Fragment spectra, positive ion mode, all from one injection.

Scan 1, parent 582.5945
m/z:282.2826 | abundance:999 | annotation:C18H36NO+
m/z:283.2867 | abundance:195
m/z:299.3086 | abundance:152 | annotation:C18H39N2O+
m/z:537.5338 | abundance:101 | annotation:C34H69N2O2+ loss of C2H7N
m/z:281.2980 | abundance:93 | annotation:C18H37N2+
m/z:254.2504 | abundance:31
m/z:538.5347 | abundance:30
m/z:284.2856 | abundance:28
Interpretation: Likely N-[2-(hexadecanoylamino)ethyl]octadecanamide, CCCCCCCCCCCCCCCCCC(=O)NCCNC(=O)CCCCCCCCCCCCCCC or a close isomer (C36H72N2O2, [M+NH4]+). Eluted at 6.2 min.
Possible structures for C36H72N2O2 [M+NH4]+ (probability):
  N-[2-(hexadecanoylamino)ethyl]octadecanamide, CCCCCCCCCCCCCCCCCC(=O)NCCNC(=O)CCCCCCCCCCCCCCC, p=0.71
  something else, p=0.29

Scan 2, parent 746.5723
m/z:184.0781 | abundance:999 | annotation:C12H10NO+
m/z:86.1040 | abundance:315
m/z:125.0072 | abundance:115
m/z:81.0777 | abundance:98
m/z:185.0823 | abundance:67
m/z:603.5403 | abundance:64 | annotation:C39H71O4+
m/z:95.0930 | abundance:60
m/z:93.0786 | abundance:45
m/z:79.0624 | abundance:44
m/z:83.0933 | abundance:38
Interpretation: Ion C41H81NO8P+, likely [M+H]+ of C41H80NO8P; structure open. Class: Glycerophospholipids. Eluted at 5.9 min.

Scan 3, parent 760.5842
m/z:184.0782 | abundance:999 | annotation:C12H10NO+
m/z:86.1034 | abundance:194
m/z:125.0062 | abundance:150
m/z:185.0817 | abundance:69
m/z:104.1137 | abundance:24
m/z:760.5787 | abundance:21
Interpretation: Ion C42H83NO8P+, likely [M+H]+ of C42H82NO8P; structure open. A better scan would help confirm this. Eluted at 8.8 min.

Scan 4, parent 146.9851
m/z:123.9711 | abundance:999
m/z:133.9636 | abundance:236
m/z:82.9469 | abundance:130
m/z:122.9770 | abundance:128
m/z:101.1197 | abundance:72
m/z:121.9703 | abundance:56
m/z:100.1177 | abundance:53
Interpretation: Likely inorganic or metal-containing ion. A better scan would help confirm this. Eluted at 7.6 min.

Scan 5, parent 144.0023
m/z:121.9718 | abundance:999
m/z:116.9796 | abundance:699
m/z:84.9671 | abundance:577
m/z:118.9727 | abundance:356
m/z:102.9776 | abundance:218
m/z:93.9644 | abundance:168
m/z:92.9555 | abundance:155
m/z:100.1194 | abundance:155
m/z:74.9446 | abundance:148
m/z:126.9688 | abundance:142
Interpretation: Likely inorganic or metal-containing ion. Eluted at 8.8 min.

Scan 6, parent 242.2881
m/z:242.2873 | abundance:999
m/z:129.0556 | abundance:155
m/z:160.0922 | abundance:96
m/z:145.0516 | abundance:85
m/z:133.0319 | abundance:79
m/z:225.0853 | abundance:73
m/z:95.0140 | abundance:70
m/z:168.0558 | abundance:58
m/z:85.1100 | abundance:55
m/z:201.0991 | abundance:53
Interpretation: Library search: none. Formula: undetermined. Eluted at 7.4 min.

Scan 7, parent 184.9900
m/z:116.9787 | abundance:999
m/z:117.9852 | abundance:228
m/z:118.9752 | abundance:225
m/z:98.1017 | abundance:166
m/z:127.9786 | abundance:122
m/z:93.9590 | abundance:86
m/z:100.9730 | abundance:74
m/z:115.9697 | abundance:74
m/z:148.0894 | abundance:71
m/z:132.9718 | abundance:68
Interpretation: Likely inorganic or metal-containing ion. A better scan would help confirm this. Eluted at 8.8 min.

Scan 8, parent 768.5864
m/z:184.0779 | abundance:999 | annotation:C12H10NO+
m/z:86.1038 | abundance:286
m/z:125.0059 | abundance:212
m/z:185.0813 | abundance:37
m/z:81.0761 | abundance:30
m/z:95.0928 | abundance:29
m/z:98.9930 | abundance:27
m/z:104.1124 | abundance:26
m/z:79.0616 | abundance:23
m/z:768.5898 | abundance:22 | annotation:precursor
Interpretation: Likely the lipid PC O-36:4 (C44H82NO7P, [M+H]+). Eluted at 5.9 min.

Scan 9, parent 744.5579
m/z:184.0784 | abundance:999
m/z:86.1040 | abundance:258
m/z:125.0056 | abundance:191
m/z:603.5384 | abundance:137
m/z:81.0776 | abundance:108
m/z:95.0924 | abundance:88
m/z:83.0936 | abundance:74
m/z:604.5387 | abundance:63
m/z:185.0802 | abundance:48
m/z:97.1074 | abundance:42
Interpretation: Ion formula probably C41H79NO8P+. Much of the strong signal is not assigned to this ion. Eluted at 6.1 min.

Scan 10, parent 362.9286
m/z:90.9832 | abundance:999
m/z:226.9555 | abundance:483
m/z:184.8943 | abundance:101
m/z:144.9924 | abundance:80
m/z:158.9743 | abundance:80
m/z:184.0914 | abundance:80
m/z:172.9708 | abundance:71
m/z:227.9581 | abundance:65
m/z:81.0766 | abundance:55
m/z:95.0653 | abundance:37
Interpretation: Likely inorganic or metal-containing ion. Eluted at 8.7 min.

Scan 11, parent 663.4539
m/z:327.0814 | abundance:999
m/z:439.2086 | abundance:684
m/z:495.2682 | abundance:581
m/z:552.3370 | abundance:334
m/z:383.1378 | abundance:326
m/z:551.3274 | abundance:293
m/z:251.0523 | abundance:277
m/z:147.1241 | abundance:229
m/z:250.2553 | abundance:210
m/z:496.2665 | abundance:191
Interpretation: Composition C42H64O4P+; not identified further. Eluted at 7.0 min.

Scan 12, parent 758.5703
m/z:184.0781 | abundance:999 | annotation:C12H10NO+
m/z:86.1038 | abundance:219
m/z:125.0061 | abundance:141
m/z:185.0817 | abundance:58
Interpretation: Tentatively the lipid PC 34:2 (C42H80NO8P, [M+H]+). Eluted at 5.7 min.

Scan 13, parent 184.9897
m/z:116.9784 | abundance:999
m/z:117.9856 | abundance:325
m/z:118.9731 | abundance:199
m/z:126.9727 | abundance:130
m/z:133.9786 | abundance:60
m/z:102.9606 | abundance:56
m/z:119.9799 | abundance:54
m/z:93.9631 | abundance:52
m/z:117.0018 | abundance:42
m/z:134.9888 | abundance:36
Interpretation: Likely inorganic or metal-containing ion. Eluted at 8.8 min.

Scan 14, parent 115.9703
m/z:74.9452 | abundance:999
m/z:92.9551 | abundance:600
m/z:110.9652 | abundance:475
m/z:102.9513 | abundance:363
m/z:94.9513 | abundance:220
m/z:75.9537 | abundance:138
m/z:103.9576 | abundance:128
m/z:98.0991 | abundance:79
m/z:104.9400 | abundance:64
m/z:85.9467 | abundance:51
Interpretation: Likely inorganic or metal-containing ion. Eluted at 8.8 min.

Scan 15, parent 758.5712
m/z:184.0780 | abundance:999 | annotation:C12H10NO+
m/z:86.1034 | abundance:190
m/z:125.0053 | abundance:163
m/z:185.0811 | abundance:55
m/z:758.5737 | abundance:24 | annotation:precursor
Interpretation: Tentatively the lipid PC 34:2 (C42H80NO8P, [M+H]+). Eluted at 5.9 min.

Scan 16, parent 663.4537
m/z:551.3294 | abundance:999 | annotation:C34H48O4P+
m/z:495.2631 | abundance:992
m/z:383.1411 | abundance:942 | annotation:C22H24O4P+
m/z:327.0777 | abundance:913 | annotation:C18H16O4P+
m/z:439.2074 | abundance:670 | annotation:C26H32O4P+
m/z:663.4605 | abundance:468
m/z:251.0521 | abundance:441
m/z:384.1456 | abundance:349
m/z:236.2403 | abundance:299
m/z:496.2738 | abundance:285
Interpretation: Ion C42H64O4P+, likely [M+H]+ of C42H63O4P; structure open. Class: Organic phosphoric acids and derivatives. Eluted at 7.0 min.
Possible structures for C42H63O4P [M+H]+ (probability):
  Tris(2,4-di-tert-butylphenyl)phosphate, CC(C)(C)c1ccc(OP(=O)(Oc2ccc(C(C)(C)C)cc2C(C)(C)C)Oc2ccc(C(C)(C)C)cc2C(C)(C)C)c(C(C)(C)C)c1, p=0.31
  tris(2,6-ditert-butylphenyl) phosphate, CC(C)(C)c1cccc(C(C)(C)C)c1OP(=O)(Oc1c(C(C)(C)C)cccc1C(C)(C)C)Oc1c(C(C)(C)C)cccc1C(C)(C)C, p=0.06
  something else, p=0.63

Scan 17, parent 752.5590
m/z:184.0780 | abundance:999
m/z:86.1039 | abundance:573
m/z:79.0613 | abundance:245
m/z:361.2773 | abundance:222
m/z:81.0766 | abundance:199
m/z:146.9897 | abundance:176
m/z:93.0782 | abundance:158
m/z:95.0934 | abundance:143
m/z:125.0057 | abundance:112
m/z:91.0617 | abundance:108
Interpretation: Ion formula probably C43H79NO7P+. Eluted at 6.2 min.

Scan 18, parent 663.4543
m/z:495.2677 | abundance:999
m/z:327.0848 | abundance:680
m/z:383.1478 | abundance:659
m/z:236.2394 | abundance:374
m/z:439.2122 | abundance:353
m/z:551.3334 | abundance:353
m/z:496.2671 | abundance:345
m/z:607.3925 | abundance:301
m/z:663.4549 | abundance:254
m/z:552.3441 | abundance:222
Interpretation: Ion C42H64O4P+, likely [M+H]+ of C42H63O4P; structure open. Much of the strong signal is not assigned to this ion. Eluted at 7.0 min.

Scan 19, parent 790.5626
m/z:184.0779 | abundance:999 | annotation:C12H10NO+
m/z:86.1041 | abundance:254
m/z:125.0057 | abundance:166
m/z:185.0798 | abundance:75
m/z:605.5485 | abundance:40
m/z:81.0763 | abundance:39
m/z:83.0921 | abundance:38
m/z:95.0923 | abundance:33
m/z:651.5383 | abundance:30
m/z:105.0774 | abundance:28
Interpretation: Ion formula probably C42H81NO10P+. Class: Glycerophospholipids. Eluted at 6.0 min.

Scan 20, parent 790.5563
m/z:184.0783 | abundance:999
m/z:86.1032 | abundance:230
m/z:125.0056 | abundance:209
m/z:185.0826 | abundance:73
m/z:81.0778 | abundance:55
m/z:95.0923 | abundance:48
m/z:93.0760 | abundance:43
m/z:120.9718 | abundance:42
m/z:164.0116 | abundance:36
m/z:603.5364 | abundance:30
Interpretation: Composition C42H81NO10P+; not identified further. Much of the strong signal is not assigned to this ion. Eluted at 6.1 min.

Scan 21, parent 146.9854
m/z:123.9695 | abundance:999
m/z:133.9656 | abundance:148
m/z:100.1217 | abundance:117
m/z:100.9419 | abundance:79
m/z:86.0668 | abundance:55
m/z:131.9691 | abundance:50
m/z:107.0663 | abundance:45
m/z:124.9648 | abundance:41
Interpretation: Likely inorganic or metal-containing ion. Eluted at 6.4 min.

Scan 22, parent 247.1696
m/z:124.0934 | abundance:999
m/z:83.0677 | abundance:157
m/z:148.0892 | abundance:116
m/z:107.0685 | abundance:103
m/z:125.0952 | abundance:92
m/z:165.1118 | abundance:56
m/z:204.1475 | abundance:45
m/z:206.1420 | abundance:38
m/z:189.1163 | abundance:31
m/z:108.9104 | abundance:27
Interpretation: Ion formula probably C16H23O2+. The call may need more than this one scan. Much of the strong signal is not assigned to this ion. Eluted at 8.7 min.

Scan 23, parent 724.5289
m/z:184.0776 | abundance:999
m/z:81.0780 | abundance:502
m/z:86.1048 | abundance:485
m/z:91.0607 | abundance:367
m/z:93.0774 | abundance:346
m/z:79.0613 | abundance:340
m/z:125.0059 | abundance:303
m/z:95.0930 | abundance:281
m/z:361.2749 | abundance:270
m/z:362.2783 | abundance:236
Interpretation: Composition C41H75NO7P+; not identified further. A better scan would help confirm this. Eluted at 5.8 min.

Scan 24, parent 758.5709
m/z:184.0780 | abundance:999 | annotation:C12H10NO+
m/z:86.1037 | abundance:207
m/z:125.0055 | abundance:146
m/z:185.0811 | abundance:56
Interpretation: Tentatively the lipid PC 34:2 (C42H80NO8P, [M+H]+). Eluted at 5.8 min.

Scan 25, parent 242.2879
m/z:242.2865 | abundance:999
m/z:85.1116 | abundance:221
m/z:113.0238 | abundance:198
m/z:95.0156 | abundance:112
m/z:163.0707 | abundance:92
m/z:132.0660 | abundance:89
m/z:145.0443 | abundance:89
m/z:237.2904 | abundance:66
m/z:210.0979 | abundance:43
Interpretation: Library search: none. Formula: undetermined. Eluted at 6.7 min.

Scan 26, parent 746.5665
m/z:184.0782 | abundance:999 | annotation:C12H10NO+
m/z:125.0060 | abundance:273
m/z:86.1035 | abundance:184
m/z:185.0810 | abundance:95
m/z:93.0766 | abundance:79
m/z:603.5375 | abundance:78 | annotation:C39H71O4+
m/z:95.0929 | abundance:70
m/z:91.0620 | abundance:55
m/z:81.0775 | abundance:53
m/z:79.0613 | abundance:46
Interpretation: Ion C41H81NO8P+, likely [M+H]+ of C41H80NO8P; structure open. Class: Glycerophospholipids. Eluted at 5.9 min.

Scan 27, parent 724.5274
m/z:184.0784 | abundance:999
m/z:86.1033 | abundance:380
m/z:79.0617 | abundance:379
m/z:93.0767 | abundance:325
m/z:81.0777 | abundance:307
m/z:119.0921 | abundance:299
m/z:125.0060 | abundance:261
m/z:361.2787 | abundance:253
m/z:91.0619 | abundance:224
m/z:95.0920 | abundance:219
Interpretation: Composition C41H75NO7P+; not identified further. Much of the strong signal is not assigned to this ion. Eluted at 5.8 min.

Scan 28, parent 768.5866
m/z:184.0779 | abundance:999 | annotation:C12H10NO+
m/z:86.1039 | abundance:302
m/z:125.0061 | abundance:233
m/z:185.0813 | abundance:75
m/z:95.0942 | abundance:39
m/z:81.0775 | abundance:38
m/z:91.0617 | abundance:29
m/z:768.5860 | abundance:28 | annotation:precursor
m/z:627.5349 | abundance:27
m/z:120.9711 | abundance:23
Interpretation: Likely the lipid PC O-36:4 (C44H82NO7P, [M+H]+). Eluted at 5.8 min.

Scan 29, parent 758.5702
m/z:184.0781 | abundance:999 | annotation:C12H10NO+
m/z:86.1040 | abundance:210
m/z:125.0054 | abundance:163
m/z:185.0814 | abundance:62
Interpretation: Tentatively the lipid PC 34:2 (C42H80NO8P, [M+H]+). Eluted at 5.8 min.

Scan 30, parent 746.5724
m/z:184.0779 | abundance:999 | annotation:C12H10NO+
m/z:86.1034 | abundance:295
m/z:125.0050 | abundance:157
m/z:81.0765 | abundance:82
m/z:93.0761 | abundance:73
m/z:95.0929 | abundance:72
m/z:361.2793 | abundance:60
m/z:79.0629 | abundance:56
m/z:185.0795 | abundance:39
m/z:104.1126 | abundance:36
Interpretation: Ion C41H81NO8P+, likely [M+H]+ of C41H80NO8P; structure open. Class: Glycerophospholipids. Eluted at 5.9 min.

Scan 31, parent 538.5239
m/z:264.2722 | abundance:999 | annotation:C18H34N+
m/z:265.2769 | abundance:260
m/z:82.0726 | abundance:220
m/z:282.2839 | abundance:183
m/z:520.5101 | abundance:126 | annotation:C34H66NO2+ loss of H2O
m/z:536.6139 | abundance:107
m/z:95.0933 | abundance:106
m/z:79.0636 | abundance:76
m/z:95.0792 | abundance:71
m/z:96.0871 | abundance:69
Interpretation: Tentatively the lipid Cer 34:1;O2 (C34H67NO3, [M+H]+). Eluted at 6.0 min.

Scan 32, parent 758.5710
m/z:184.0782 | abundance:999 | annotation:C12H10NO+
m/z:86.1041 | abundance:224
m/z:125.0059 | abundance:188
m/z:185.0817 | abundance:59
Interpretation: Tentatively the lipid PC 34:2 (C42H80NO8P, [M+H]+). Eluted at 5.7 min.

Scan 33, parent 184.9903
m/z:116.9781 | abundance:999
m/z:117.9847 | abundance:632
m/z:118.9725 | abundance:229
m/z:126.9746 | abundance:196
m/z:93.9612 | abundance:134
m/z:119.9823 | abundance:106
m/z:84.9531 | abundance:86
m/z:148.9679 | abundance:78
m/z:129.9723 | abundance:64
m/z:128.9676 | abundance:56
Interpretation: Likely inorganic or metal-containing ion. Eluted at 8.8 min.

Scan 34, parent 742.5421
m/z:184.0779 | abundance:999 | annotation:C12H10NO+
m/z:601.5203 | abundance:278 | annotation:C39H69O4+
m/z:86.1043 | abundance:216
m/z:95.0922 | abundance:211
m/z:125.0061 | abundance:201
m/z:81.0782 | abundance:197
m/z:602.5164 | abundance:146 | annotation:C38H68NO4+
m/z:83.0928 | abundance:120
m/z:91.0623 | abundance:113
m/z:265.2539 | abundance:110 | annotation:C18H33O+
Interpretation: Ion formula probably C41H77NO8P+. Class: Glycerophospholipids. Eluted at 5.7 min.

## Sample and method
Acquired on: impact
Preparation in this study: Tissue homogenized in 50% methanol (aqueous) then 3:1 dichloromethane:methanol (organic); UHPLC C8 column, water/acetonitrile with 0.1% formic acid; Bruker Maxis Impact HD QTOF, positive mode, data-dependent MS/MS.
Sample: run type: pooled QC; method: organic extract, LC-MS positive
Data set: Leishmania major ear infection Apr 2017
